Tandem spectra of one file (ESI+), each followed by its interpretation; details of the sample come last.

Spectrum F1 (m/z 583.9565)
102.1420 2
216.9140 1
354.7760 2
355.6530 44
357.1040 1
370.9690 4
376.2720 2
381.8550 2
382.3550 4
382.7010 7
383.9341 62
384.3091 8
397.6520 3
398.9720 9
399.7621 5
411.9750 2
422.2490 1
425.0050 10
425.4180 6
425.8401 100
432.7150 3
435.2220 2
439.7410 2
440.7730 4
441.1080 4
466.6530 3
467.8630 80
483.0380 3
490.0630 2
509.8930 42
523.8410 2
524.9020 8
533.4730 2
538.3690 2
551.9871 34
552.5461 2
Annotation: Likely inorganic or metal-containing ion. Retention 2941 s.

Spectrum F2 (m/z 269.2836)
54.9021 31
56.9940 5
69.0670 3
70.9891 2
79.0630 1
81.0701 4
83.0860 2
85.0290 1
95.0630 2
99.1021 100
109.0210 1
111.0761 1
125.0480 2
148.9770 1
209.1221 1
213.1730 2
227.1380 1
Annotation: Best ion formula, uncertain: C18H37O+. Much of the strong signal is not assigned to this ion. Retention 2941 s.

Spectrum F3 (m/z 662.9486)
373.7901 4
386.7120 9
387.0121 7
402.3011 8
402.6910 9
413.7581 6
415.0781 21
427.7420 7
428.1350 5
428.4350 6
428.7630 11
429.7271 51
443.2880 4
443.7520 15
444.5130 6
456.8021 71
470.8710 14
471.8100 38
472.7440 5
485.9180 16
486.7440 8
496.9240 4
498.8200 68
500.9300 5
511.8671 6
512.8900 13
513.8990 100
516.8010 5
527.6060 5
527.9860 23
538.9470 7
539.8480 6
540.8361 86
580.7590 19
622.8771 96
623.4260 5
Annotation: Likely inorganic or metal-containing ion. Retention 2943 s.

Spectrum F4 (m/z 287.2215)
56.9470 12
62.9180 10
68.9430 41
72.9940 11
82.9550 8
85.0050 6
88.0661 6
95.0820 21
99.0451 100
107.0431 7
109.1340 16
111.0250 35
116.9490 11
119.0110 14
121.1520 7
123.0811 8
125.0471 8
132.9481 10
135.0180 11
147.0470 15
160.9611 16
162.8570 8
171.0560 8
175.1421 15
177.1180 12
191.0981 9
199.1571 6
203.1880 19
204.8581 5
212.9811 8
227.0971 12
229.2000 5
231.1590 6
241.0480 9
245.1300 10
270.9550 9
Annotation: Best ion formula, uncertain: C16H31O4+. A better scan would help confirm this. Much of the strong signal is not assigned to this ion. Retention 2941 s.

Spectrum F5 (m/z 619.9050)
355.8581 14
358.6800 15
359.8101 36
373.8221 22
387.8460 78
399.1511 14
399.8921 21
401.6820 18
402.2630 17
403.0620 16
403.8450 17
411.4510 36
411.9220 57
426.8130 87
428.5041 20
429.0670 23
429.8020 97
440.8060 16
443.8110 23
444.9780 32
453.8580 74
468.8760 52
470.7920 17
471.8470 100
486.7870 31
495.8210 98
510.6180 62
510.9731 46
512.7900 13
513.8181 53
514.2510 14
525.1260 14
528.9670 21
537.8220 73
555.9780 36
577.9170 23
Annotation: Likely inorganic or metal-containing ion. Retention 2941 s.

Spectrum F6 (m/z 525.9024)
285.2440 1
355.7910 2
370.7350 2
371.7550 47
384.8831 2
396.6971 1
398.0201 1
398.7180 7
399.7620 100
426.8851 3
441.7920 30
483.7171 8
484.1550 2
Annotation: Likely inorganic or metal-containing ion. Retention 2941 s.

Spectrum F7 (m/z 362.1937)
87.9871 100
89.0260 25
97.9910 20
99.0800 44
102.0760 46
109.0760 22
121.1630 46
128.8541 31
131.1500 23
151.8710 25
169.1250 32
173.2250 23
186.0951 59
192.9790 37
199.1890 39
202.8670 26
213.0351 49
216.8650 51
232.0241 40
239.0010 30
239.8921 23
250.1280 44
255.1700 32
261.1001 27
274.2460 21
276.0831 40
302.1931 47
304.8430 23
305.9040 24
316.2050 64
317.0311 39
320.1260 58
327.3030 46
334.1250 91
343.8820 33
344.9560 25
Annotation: No confident match or formula. Retention 2943 s.

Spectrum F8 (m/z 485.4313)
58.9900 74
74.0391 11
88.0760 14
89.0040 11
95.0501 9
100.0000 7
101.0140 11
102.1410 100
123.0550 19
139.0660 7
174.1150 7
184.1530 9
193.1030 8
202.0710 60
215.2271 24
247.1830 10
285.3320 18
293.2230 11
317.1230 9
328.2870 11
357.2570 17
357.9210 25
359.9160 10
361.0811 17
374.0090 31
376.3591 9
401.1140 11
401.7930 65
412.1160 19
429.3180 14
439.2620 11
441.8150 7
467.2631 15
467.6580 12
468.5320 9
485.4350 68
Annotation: No confident match or formula. Retention 2944 s.

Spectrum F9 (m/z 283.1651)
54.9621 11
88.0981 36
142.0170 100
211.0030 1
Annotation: Best ion formula, uncertain: C14H23N2O4+. A better scan would help confirm this. Retention 2943 s.

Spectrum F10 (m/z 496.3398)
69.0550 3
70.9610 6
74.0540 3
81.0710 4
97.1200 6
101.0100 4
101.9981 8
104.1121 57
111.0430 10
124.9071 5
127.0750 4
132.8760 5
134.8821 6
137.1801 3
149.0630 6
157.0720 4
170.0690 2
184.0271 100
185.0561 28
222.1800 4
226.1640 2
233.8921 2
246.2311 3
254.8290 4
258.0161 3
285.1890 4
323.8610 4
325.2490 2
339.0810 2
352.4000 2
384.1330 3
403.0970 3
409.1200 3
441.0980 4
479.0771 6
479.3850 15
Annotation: Best ion formula, uncertain: C24H51NO7P+. Retention 2941 s.
Fragment ions: 185.0561 C5H14O5P+ | 184.0271 C8H9O3P+• | 127.0750 C7H11O2+ | 111.0430 C6H7O2+

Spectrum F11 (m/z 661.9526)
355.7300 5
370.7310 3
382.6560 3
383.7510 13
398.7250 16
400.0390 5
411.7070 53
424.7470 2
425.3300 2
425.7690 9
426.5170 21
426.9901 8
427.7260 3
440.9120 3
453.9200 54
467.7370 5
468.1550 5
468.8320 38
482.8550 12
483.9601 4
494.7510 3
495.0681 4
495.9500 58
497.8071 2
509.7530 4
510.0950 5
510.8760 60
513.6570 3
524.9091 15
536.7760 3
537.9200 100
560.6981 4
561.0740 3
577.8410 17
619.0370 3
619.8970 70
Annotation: Likely inorganic or metal-containing ion. Retention 2943 s.

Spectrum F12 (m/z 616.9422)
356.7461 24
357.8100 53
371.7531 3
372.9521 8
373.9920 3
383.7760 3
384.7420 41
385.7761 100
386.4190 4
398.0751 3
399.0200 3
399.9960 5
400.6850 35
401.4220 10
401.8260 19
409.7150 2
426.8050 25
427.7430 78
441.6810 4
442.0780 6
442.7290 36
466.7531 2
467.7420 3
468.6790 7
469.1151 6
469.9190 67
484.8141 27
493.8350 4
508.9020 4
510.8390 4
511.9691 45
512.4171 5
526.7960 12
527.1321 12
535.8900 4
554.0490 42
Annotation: Likely inorganic or metal-containing ion. Retention 2941 s.

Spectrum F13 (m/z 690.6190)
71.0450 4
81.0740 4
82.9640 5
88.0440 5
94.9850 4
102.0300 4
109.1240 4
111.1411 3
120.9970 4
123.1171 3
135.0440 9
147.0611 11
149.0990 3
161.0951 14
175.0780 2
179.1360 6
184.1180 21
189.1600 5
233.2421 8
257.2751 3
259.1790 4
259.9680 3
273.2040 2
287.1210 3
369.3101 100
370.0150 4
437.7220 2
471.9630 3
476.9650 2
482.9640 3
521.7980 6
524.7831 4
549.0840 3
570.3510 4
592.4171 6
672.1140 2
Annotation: Best ion formula, uncertain: C47H80NO2+. A better scan would help confirm this. Much of the strong signal is not assigned to this ion. Retention 2943 s.

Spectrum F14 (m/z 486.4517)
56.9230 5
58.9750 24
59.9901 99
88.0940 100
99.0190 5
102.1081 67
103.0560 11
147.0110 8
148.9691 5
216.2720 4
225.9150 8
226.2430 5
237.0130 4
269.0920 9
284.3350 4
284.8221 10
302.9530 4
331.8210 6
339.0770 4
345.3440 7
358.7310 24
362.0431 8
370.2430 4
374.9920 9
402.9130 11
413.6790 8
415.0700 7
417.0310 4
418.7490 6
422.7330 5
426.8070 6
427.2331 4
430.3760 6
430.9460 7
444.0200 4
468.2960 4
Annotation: Best ion formula, uncertain: C29H60NO4+. A better scan would help confirm this. Much of the strong signal is not assigned to this ion. Retention 2943 s.

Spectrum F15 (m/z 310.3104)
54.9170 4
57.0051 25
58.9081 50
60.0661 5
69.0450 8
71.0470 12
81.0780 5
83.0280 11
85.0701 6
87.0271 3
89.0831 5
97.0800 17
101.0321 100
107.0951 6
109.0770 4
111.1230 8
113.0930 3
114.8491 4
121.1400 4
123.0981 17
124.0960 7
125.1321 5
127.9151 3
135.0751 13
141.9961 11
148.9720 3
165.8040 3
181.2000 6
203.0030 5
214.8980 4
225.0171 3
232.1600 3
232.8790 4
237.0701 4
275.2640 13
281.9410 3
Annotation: Best ion formula, uncertain: C20H40NO+. Much of the strong signal is not assigned to this ion. Retention 2944 s.

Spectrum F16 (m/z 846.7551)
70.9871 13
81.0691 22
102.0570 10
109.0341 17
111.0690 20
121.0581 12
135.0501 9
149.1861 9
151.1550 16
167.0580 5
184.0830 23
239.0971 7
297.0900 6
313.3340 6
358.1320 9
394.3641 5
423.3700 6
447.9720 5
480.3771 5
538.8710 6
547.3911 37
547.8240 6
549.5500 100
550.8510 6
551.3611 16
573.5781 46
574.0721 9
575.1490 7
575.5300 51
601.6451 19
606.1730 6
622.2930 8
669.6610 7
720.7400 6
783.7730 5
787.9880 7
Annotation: Best ion formula, uncertain: C53H100NO6+. Retention 2943 s.

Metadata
Species: Homo sapiens
MS platform: Orbitrap Eclipse
Preparation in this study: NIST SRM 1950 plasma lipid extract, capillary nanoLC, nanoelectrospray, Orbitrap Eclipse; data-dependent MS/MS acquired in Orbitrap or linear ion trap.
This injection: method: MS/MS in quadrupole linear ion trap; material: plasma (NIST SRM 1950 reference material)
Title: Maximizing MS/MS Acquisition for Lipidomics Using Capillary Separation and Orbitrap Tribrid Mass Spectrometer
